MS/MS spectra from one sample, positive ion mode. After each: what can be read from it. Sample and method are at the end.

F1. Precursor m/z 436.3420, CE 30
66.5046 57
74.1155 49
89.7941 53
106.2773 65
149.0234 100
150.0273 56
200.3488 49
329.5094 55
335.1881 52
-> Best ion formula, uncertain: C26H46NO4+. Much of the strong signal is not assigned to this ion. Retention time: 280 s.

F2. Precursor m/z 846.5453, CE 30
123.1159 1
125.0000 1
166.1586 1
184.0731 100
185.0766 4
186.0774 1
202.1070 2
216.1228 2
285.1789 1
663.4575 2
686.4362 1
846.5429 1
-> Best ion formula, uncertain: C44H81NO12P+. Estimated probability 0.81. Retention time: 281 s.
Annotated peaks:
  846.5429 = C44H81NO12P+ precursor
  184.0731 = C5H15NO4P+

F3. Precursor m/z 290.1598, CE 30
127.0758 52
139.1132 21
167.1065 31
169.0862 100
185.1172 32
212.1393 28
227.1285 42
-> Ion C13H24NO6+, likely [M+NH4]+ of C13H20O6; structure open. Estimated probability 0.87. Retention time: 280 s.
Annotated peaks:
  185.1172 = C10H17O3+
  169.0862 = C9H13O3+
  167.1065 = C10H15O2+
  127.0758 = C7H11O2+
Chance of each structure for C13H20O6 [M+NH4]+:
  5% 6,8-dioxotridecanedioic acid, O=C(O)CCCCC(=O)CC(=O)CCCCC(=O)O
  3% CCC1CC(=O)OC(C)CC(=O)OC(C)CC(=O)O1
  3% CC(C)(CC(=O)CC(=O)CC(C)(C)C(=O)O)C(=O)O (in silico)
  89% not listed

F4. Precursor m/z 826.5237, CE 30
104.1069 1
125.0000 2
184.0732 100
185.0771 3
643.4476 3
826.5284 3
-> Best ion formula, uncertain: C44H77NO11P+. Estimated probability 0.65. Retention time: 279 s.
Annotated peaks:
  826.5284 = C44H77NO11P+ precursor
  184.0732 = C5H15NO4P+

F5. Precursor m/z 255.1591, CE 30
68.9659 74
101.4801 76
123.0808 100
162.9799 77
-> Best ion formula, uncertain: C14H23O4+. A better scan would help confirm this. Much of the strong signal is not assigned to this ion. The spectrum may be mixed. Retention time: 283 s.

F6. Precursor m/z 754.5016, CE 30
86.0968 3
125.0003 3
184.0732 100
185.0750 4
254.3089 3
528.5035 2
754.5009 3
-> Best ion formula, uncertain: C41H73NO9P+. Another ion of the same compound would help confirm this. Estimated probability 0.64. Retention time: 279 s.
Annotated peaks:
  754.5009 = C41H73NO9P+ precursor
  184.0732 = C5H15NO4P+

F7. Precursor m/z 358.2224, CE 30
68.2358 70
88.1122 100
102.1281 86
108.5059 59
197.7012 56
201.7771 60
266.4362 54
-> Best ion formula, uncertain: C18H32NO6+. A better scan would help confirm this. Much of the strong signal is not assigned to this ion. The spectrum may be mixed. Retention time: 284 s.

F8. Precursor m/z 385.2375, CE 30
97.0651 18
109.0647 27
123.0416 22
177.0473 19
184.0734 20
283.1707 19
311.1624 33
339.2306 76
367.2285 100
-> Ion C24H33O4+, likely [M+H]+ of C24H32O4; structure open. The spectrum may be mixed. Retention time: 280 s.

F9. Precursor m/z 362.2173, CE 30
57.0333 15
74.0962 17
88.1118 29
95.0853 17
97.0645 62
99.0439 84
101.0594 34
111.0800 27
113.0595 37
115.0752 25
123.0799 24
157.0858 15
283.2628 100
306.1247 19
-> Ion formula C17H32NO7+; adduct and structure open. A better scan would help confirm this. Estimated probability 0.92. Retention time: 281 s.
Annotated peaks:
  157.0858 = C8H13O3+
  123.0799 = C8H11O+
  115.0752 = C6H11O2+
  113.0595 = C6H9O2+
  111.0800 = C7H11O+
  101.0594 = C5H9O2+
  99.0439 = C5H7O2+
  97.0645 = C6H9O+
  95.0853 = C7H11+
  57.0333 = C3H5O+

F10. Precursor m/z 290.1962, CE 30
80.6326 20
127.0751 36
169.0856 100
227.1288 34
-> Best ion formula, uncertain: C14H28NO5+. A better scan would help confirm this. Much of the strong signal is not assigned to this ion. The spectrum may be mixed. Retention time: 282 s.

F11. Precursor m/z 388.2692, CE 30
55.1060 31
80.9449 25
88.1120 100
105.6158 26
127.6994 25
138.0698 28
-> Best ion formula, uncertain: C20H38NO6+. Another ion of the same compound would help confirm this. Much of the strong signal is not assigned to this ion. The spectrum may be mixed. Retention time: 283 s.

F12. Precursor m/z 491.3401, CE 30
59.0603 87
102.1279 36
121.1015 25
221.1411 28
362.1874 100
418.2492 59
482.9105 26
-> Best ion formula, uncertain: C28H48N2O3P+. Another ion of the same compound would help confirm this. Estimated probability 0.71. Retention time: 281 s.
Annotated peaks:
  418.2492 = C24H37NO3P+ loss of C4H11N
  362.1874 = C20H29NO3P+
  121.1015 = C9H13+
  102.1279 = C6H16N+
  59.0603 = C2H7N2+

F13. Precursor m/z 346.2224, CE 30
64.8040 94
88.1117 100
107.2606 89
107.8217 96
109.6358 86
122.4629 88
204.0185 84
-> Best ion formula, uncertain: C17H32NO6+. A better scan would help confirm this. Much of the strong signal is not assigned to this ion. Retention time: 283 s.

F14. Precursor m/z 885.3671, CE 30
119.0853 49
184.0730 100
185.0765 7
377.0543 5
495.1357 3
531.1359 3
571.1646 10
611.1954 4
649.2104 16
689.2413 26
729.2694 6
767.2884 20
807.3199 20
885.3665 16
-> Losses from the precursor: C6H6 to 807.3199. Fragments with one fitting formula: 119.0853 C9H11+. No formula scored well. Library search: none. Retention time: 283 s.

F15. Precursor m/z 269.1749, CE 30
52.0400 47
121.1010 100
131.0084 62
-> Best ion formula, uncertain: C15H25O4+. A better scan would help confirm this. Much of the strong signal is not assigned to this ion. The spectrum may be mixed. Retention time: 280 s.

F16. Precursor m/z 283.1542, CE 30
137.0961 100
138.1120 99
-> Best ion formula, uncertain: C15H23O5+. A better scan would help confirm this. Estimated probability 0.88. The spectrum may be mixed. Retention time: 279 s.
Annotated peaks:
  137.0961 = C9H13O+

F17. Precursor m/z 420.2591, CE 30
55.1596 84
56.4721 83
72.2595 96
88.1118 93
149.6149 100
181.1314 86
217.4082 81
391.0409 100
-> Best ion formula, uncertain: C20H38NO8+. A better scan would help confirm this. Much of the strong signal is not assigned to this ion. Retention time: 283 s.

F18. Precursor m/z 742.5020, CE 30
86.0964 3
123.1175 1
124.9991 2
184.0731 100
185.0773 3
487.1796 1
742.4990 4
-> A weak lead: PS 34:2, C40H74NO10P, [M+H-H2O]+. Another ion of the same compound would help confirm this. Estimated probability 0.50. Retention time: 280 s.
Annotated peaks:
  742.4990 = C40H73NO9P+ precursor
  184.0731 = C5H15NO4P+

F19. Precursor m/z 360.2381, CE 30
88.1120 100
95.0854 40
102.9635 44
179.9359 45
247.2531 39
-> Best ion formula, uncertain: C18H34NO6+. A better scan would help confirm this. Estimated probability 0.88. The spectrum may be mixed. Retention time: 284 s.
Annotated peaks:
  95.0854 = C7H11+
  88.1120 = C5H14N+

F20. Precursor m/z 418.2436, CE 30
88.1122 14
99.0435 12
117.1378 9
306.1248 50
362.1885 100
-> Fragments with one fitting formula: 99.0435 C5H7O2+, 88.1122 C5H14N+. No formula scored well. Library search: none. The spectrum may be mixed. Retention time: 280 s.

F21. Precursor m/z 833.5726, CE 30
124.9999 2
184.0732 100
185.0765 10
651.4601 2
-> Best ion formula, uncertain: C44H83NO11P+. What was isolated is the M+1 isotope of that ion. Estimated probability 0.71. Retention time: 283 s.

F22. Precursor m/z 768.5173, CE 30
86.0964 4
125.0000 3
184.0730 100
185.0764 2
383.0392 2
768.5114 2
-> Probably PC 34:5;O, C42H74NO9P, as [M+H]+. Estimated probability 0.82. Retention time: 280 s.
Annotated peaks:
  768.5114 = C42H75NO9P+ precursor
  184.0730 = C5H15NO4P+

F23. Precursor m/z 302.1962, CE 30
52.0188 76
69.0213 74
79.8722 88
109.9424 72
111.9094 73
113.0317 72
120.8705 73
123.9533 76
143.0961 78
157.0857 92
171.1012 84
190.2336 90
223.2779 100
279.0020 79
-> Best ion formula, uncertain: C15H28NO5+. Much of the strong signal is not assigned to this ion. Retention time: 280 s.

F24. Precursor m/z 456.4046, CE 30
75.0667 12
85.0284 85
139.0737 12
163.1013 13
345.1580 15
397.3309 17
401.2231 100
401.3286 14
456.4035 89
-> Ion formula C27H54NO4+; adduct and structure open. A better scan would help confirm this. Retention time: 284 s.

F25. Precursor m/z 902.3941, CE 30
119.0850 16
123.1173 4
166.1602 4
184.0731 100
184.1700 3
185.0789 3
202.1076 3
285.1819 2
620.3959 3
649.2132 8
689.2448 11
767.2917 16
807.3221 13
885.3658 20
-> Losses from the precursor: NH3 to 885.3658. Fragments with one fitting formula: 119.0850 C9H11+. No formula scored well. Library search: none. Retention time: 283 s.

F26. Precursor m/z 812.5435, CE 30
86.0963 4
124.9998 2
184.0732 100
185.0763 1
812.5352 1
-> Best ion formula, uncertain: C44H79NO10P+. Class: Glycerophospholipids. Estimated probability 0.70. Retention time: 283 s.
Annotated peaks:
  812.5352 = C44H79NO10P+ precursor
  184.0732 = C5H15NO4P+

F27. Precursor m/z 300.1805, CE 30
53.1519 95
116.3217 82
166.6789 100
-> Best ion formula, uncertain: C15H26NO5+. A better scan would help confirm this. Much of the strong signal is not assigned to this ion. Retention time: 282 s.

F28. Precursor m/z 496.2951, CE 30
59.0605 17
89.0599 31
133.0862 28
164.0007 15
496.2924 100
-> Best ion formula, uncertain: C28H44NNaO3P+. Another ion of the same compound would help confirm this. The spectrum may be mixed. Retention time: 282 s.

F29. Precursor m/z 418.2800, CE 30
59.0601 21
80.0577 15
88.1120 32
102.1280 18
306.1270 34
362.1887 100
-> Best ion formula, uncertain: C21H40NO7+. A better scan would help confirm this. Much of the strong signal is not assigned to this ion. The spectrum may be mixed. Retention time: 282 s.

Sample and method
Sample origin: Caenorhabditis elegans
Acquired on: Thermo Orbitrap ID-X Tribrid
Run details: medium: NGM plates with OP50, 51 mM NaCl; method: positive mode lipidomics, C18; genotype: osm-8(dr170) ptr-23(dr180) double mutant; material: whole worms (day 1 adults); time: day 1 adult; sample source: C.Elegans tissue
Data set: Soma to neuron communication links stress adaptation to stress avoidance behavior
